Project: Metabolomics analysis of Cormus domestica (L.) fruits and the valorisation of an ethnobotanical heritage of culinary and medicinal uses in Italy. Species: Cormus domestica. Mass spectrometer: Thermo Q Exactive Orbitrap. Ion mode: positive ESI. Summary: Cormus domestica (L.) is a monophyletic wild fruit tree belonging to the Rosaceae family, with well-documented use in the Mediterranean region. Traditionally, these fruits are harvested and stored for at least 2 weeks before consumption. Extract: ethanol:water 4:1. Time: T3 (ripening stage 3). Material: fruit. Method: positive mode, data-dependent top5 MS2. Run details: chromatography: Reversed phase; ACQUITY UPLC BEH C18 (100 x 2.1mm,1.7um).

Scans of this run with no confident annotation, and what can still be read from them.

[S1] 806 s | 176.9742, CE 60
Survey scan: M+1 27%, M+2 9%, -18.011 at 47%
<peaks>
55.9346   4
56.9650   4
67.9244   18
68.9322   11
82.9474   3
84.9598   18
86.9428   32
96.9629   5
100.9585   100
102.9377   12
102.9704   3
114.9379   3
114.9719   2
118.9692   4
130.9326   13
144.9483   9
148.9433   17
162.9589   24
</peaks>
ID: Reads as inorganic or metal-containing ion. (p = 0.80)

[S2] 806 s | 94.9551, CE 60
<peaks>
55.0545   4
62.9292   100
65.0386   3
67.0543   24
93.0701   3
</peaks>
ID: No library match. No formula scored well. Precursor loses CH4O to 62.9292.

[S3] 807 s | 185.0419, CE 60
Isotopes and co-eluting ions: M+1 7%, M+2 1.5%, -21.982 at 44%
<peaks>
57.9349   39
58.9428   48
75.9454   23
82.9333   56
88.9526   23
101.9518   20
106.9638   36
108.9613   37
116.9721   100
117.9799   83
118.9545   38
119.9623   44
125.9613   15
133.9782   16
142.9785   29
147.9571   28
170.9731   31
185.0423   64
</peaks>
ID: Reads as inorganic or metal-containing ion. A better scan would help confirm this. (p = 0.78)

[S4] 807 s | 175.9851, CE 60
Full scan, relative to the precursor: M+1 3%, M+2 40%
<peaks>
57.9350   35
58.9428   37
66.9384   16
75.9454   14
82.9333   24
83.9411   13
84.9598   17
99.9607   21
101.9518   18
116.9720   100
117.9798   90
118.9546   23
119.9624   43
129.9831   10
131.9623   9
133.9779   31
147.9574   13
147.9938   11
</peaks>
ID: Reads as inorganic or metal-containing ion. (p = 0.80)

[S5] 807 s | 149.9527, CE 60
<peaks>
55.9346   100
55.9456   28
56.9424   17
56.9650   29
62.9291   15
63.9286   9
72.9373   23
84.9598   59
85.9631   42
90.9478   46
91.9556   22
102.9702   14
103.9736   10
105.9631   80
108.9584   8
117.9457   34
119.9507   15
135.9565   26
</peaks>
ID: Reads as inorganic or metal-containing ion. (p = 0.80) The spectrum may be mixed.

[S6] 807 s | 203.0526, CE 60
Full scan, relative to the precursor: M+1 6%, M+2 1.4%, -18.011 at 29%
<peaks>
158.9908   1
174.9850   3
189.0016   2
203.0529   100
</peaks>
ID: Ion formula C6H12NaO6+; adduct and structure open. A better scan would help confirm this.

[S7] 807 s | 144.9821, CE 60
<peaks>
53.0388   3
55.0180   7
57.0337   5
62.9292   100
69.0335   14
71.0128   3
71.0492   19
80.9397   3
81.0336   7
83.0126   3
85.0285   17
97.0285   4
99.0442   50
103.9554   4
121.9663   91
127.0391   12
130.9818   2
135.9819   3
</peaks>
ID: Reads as inorganic or metal-containing ion. A better scan would help confirm this. (p = 0.78) The spectrum may be mixed.

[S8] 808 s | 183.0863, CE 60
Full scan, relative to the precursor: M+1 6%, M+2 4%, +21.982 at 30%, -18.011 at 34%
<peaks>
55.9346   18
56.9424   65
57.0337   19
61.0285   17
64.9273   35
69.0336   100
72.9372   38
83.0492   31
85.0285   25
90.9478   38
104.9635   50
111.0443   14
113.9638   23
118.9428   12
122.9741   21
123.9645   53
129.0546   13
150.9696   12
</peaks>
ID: Assigned ions: 111.0443 C6H7O2+, 85.0285 C4H5O2+, 83.0492 C5H7O+, 69.0336 C4H5O+, 61.0285 C2H5O2+, 57.0337 C3H5O+. Tentatively Mannitol, OCC(O)C(O)C(O)C(O)CO or a related isomer (C6H14O6, [M+H]+). Much of the strong signal is not assigned to this ion.

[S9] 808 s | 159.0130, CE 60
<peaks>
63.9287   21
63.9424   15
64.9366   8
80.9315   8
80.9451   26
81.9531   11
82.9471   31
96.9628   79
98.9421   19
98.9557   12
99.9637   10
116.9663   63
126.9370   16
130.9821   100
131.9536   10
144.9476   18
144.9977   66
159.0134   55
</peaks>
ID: Reads as inorganic or metal-containing ion. (p = 0.80) The spectrum may be mixed.

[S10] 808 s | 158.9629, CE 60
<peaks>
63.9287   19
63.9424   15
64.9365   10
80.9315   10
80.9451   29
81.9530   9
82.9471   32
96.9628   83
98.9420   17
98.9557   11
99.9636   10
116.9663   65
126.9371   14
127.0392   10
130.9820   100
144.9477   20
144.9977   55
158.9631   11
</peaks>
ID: Reads as inorganic or metal-containing ion. (p = 0.80) The spectrum may be mixed.

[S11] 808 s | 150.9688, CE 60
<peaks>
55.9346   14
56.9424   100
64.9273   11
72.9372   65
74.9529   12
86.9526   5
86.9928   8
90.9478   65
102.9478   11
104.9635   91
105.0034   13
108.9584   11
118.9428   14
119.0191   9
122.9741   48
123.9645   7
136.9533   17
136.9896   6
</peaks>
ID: Likely iron adduct ion: FeC2H7O4+. (p = 0.97) The spectrum may be mixed.

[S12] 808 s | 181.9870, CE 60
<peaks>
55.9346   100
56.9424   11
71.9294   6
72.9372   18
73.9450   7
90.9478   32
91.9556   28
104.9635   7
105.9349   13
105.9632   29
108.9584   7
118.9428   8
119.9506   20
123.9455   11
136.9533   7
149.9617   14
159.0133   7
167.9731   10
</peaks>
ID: Reads as inorganic or metal-containing ion. (p = 0.80) The spectrum may be mixed.

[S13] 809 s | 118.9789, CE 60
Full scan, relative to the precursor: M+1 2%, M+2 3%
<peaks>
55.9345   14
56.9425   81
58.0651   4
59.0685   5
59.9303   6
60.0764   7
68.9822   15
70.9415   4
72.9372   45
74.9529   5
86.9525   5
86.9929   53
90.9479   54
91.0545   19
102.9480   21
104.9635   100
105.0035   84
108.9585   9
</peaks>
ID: Likely iron adduct ion: FeC2H7O2+. (p = 0.97)

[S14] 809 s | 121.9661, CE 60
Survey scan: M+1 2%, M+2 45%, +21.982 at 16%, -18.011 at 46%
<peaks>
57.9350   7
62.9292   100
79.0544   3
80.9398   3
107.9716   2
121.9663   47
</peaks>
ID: Reads as inorganic or metal-containing ion. (p = 0.80)

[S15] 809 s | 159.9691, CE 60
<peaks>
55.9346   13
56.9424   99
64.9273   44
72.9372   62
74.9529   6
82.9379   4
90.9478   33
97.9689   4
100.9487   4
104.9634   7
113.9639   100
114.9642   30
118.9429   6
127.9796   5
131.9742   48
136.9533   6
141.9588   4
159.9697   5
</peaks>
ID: Reads as inorganic or metal-containing ion. (p = 0.80) The spectrum may be mixed.

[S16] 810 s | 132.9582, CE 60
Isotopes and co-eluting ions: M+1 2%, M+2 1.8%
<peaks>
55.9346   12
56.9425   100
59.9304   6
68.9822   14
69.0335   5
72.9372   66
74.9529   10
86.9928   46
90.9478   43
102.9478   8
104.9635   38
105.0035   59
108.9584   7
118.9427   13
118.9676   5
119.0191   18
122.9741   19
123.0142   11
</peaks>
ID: Reads as inorganic or metal-containing ion. (p = 0.80)

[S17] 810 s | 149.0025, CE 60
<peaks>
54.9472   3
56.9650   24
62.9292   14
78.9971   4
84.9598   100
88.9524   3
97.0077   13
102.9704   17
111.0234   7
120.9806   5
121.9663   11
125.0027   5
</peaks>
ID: Likely calcium adduct ion: CaC5H5N2O+. (p = 0.70) The spectrum may be mixed.

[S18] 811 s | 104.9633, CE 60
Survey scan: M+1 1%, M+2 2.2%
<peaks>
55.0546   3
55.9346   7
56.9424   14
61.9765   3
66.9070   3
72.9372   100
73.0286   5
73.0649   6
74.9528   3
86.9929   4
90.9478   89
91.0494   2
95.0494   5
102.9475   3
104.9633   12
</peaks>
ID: Reads as inorganic or metal-containing ion. (p = 0.80)

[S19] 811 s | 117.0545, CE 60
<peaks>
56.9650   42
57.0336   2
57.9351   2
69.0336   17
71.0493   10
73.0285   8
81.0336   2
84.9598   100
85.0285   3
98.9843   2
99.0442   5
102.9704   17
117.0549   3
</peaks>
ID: Fragments: 99.0442 C5H7O2+, 73.0285 C3H5O2+, 71.0493 C4H7O+, 69.0336 C4H5O+. C5H9O3+; most likely C5H8O3 as [M+H]+. No structure assigned. Much of the strong signal is not assigned to this ion. The spectrum may be mixed.

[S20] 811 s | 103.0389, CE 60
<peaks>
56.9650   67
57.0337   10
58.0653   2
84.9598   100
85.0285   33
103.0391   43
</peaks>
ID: C4H7O3+; most likely C4H6O3 as [M+H]+. No structure assigned. Much of the strong signal is not assigned to this ion. The spectrum may be mixed.

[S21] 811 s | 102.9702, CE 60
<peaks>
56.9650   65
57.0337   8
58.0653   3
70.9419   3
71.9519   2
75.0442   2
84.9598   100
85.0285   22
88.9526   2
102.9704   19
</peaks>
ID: Reads as inorganic or metal-containing ion. (p = 0.80) The spectrum may be mixed.

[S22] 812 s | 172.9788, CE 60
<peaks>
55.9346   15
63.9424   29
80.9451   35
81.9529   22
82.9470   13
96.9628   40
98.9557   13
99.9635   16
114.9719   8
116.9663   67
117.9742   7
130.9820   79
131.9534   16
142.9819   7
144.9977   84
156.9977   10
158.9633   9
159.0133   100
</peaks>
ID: Reads as inorganic or metal-containing ion. (p = 0.80) The spectrum may be mixed.

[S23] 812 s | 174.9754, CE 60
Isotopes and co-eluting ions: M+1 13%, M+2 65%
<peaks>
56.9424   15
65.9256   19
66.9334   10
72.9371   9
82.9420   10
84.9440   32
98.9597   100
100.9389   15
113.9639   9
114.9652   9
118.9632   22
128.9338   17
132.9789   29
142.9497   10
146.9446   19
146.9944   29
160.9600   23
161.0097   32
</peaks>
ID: Reads as inorganic or metal-containing ion. (p = 0.80)

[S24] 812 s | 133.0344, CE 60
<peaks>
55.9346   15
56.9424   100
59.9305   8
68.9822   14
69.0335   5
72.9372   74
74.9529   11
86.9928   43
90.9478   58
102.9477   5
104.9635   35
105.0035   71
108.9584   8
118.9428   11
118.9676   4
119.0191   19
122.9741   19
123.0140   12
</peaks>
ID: Likely magnesium adduct ion: MgC3H9O4+. (p = 0.83) The spectrum may be mixed.

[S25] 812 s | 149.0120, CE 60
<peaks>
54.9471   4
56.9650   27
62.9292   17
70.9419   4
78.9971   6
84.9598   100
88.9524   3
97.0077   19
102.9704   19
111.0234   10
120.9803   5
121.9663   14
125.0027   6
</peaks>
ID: Likely calcium adduct ion: CaC3H9O4+. (p = 0.54) The spectrum may be mixed.
